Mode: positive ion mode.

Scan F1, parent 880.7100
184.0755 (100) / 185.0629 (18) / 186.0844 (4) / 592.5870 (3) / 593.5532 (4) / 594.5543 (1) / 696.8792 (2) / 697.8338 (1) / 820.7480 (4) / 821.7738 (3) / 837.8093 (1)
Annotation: A weak lead: PC O-44:5, C52H96NO7P, [M+H]+. The selected precursor is its M+2 isotope peak. Confidence 0.67. Elutes at 23.9 min.

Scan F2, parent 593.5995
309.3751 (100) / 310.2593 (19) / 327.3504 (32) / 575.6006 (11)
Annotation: Ion formula probably C38H77N2O2+. This scan alone may not settle the call. Much of the strong signal is not assigned to this ion. Elutes at 23.9 min.

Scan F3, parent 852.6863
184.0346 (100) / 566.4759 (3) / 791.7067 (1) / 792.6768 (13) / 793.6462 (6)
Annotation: Ion formula probably C50H95NO7P+. This scan alone may not settle the call. Elutes at 23.9 min.

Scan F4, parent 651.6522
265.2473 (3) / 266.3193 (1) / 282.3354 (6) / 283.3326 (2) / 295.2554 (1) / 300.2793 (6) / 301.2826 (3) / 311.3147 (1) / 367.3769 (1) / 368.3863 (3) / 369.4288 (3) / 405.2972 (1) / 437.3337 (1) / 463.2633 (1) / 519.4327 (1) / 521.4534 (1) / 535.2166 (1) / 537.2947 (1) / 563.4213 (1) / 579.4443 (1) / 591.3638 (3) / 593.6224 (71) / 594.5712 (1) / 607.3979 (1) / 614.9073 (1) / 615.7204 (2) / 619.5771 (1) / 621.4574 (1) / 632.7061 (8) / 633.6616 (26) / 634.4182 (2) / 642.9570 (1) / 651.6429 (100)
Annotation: Reads as inorganic or metal-containing ion. Confidence 0.80. Elutes at 23.9 min.

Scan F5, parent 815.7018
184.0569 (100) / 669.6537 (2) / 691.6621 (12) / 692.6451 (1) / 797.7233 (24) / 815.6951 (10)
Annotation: Ion formula probably C47H96N2O6P+. Much of the strong signal is not assigned to this ion. Elutes at 24.0 min.

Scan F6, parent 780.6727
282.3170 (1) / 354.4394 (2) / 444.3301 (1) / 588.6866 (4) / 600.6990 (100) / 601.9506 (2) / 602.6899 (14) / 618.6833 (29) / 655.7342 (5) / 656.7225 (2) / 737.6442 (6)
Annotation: Ion formula C47H90NO7+; adduct and structure open. This scan alone may not settle the call. Much of the strong signal is not assigned to this ion. Elutes at 24.0 min.

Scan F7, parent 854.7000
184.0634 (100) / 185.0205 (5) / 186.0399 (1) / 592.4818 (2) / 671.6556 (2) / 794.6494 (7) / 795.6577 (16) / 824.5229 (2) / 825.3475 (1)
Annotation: Ion formula probably C50H97NO7P+. This scan alone may not settle the call. Elutes at 24.0 min.

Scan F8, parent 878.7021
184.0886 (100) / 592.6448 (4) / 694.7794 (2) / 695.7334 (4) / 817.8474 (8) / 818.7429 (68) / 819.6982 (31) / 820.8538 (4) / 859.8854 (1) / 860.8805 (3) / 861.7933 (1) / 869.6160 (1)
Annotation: Probably PC O-44:5, C52H96NO7P, as [M+H]+. This scan alone may not settle the call. Confidence 0.73. Elutes at 24.0 min.

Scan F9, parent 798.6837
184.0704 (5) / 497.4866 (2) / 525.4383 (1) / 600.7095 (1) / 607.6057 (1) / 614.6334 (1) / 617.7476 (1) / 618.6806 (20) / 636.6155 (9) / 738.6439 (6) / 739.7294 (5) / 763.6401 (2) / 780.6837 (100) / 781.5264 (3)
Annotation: Ion formula probably C47H92NO8+. Elutes at 24.0 min.

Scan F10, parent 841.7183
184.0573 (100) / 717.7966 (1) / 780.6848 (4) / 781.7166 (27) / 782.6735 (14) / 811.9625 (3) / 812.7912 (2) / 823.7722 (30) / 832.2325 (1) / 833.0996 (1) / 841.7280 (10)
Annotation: Ion formula probably C49H98N2O6P+. This scan alone may not settle the call. Much of the strong signal is not assigned to this ion. Elutes at 24.1 min.

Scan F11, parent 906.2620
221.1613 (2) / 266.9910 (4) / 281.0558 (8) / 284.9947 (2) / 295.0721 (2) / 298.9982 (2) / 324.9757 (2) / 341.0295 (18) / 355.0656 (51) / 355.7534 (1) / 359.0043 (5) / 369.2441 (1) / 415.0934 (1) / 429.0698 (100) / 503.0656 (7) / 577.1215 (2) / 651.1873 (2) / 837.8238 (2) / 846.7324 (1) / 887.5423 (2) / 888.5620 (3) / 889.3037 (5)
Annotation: Reads as siloxane background ion. This scan alone may not settle the call. Confidence 0.93. Elutes at 24.1 min.

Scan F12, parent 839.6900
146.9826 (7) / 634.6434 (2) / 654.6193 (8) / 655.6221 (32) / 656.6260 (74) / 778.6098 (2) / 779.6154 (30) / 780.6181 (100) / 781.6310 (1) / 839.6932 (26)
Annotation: A weak lead: SM 42:1;O2, C47H95N2O6P, [M+Na]+. The selected precursor is its M+2 isotope peak. Confidence 0.67. Elutes at 24.2 min.

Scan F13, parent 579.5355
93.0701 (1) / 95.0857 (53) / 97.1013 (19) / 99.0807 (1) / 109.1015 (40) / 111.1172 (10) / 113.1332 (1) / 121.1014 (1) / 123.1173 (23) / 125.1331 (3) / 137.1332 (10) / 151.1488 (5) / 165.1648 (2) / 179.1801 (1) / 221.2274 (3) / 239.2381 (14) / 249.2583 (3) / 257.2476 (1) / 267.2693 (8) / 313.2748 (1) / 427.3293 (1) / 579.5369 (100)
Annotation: Ion formula probably C37H71O4+. Elutes at 24.3 min.
Peaks: 95.0857 C7H11+ | 97.1013 C7H13+ | 109.1015 C8H13+ | 111.1172 C8H15+ | 123.1173 C9H15+ | 125.1331 C9H17+ | 137.1332 C10H17+ | 151.1488 C11H19+ | 165.1648 C12H21+ | 221.2274 C16H29+ | 239.2381 C16H31O+ | 249.2583 C18H33+ | 267.2693 C18H35O+ | 579.5369 precursor

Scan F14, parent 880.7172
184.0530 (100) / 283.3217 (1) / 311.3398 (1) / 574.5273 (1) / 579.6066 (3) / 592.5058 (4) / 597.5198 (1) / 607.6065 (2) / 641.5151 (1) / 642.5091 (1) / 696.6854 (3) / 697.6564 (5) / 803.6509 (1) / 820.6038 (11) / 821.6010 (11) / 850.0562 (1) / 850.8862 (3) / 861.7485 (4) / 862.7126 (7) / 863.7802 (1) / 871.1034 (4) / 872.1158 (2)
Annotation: Probably PC O-44:4, C52H98NO7P, as [M+H]+. This scan alone may not settle the call. Confidence 0.71. Elutes at 24.3 min.
Peaks: 592.5058 C33H71NO5P+

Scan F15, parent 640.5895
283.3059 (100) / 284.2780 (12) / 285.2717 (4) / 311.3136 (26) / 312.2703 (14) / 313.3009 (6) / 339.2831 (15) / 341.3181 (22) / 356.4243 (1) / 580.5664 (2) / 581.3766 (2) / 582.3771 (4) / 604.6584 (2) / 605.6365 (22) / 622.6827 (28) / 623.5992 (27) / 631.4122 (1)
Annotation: Ion formula probably C39H78NO5+. Much of the strong signal is not assigned to this ion. Elutes at 24.3 min.

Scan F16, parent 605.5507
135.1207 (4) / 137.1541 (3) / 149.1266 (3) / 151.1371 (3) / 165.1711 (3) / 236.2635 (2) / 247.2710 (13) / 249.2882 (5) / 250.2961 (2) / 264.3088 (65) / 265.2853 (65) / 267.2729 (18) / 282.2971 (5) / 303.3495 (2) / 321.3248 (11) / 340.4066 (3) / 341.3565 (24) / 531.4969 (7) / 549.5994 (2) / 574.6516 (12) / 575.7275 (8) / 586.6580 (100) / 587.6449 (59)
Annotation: Ion formula probably C39H73O4+. This scan alone may not settle the call. Elutes at 24.3 min.

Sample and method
MS platform: LTQ Velos ETD
Run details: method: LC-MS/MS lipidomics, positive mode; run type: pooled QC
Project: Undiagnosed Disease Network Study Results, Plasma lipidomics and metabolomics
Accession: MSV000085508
